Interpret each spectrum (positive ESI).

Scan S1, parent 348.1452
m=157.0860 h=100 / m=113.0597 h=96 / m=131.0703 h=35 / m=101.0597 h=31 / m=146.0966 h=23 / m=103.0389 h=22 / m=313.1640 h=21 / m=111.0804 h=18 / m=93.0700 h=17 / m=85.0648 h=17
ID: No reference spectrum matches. Candidate ion formulas, none certain: C18H22NO6+, score 0.39. Low-mass fragments fit 157.0860 C8H13O3+, 146.0966 C10H12N+, 131.0703 C6H11O3+, 111.0804 C7H11O+, 103.0389 C4H7O3+, 101.0597 C5H9O2+, 93.0700 C7H9+, 85.0648 C5H9O+. It comes off at 542 s.

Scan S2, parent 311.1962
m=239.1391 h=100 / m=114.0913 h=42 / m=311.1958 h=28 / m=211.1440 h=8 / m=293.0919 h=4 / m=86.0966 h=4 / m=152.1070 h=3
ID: Tentative composition C16H27N2O4+. It comes off at 543 s.
Peaks:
  311.1958 C16H27N2O4+ precursor
  239.1391 C12H19N2O3+ (loss of C4H8O)
  211.1440 C11H19N2O2+
  114.0913 C6H12NO+

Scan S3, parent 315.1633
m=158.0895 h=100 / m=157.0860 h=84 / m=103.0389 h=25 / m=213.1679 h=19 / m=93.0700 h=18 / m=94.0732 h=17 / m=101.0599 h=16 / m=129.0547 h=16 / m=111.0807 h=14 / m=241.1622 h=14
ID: Composition C15H24NO6+; not identified further. The selected precursor is its M+1 isotope peak. It comes off at 542 s.

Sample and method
Sample origin: Serratia plymuthica
Acquired on: Q-Exactive
Preparation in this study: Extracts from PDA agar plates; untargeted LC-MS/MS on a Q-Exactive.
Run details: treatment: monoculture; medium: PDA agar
Dataset: Fusarium - Serratia Interaction
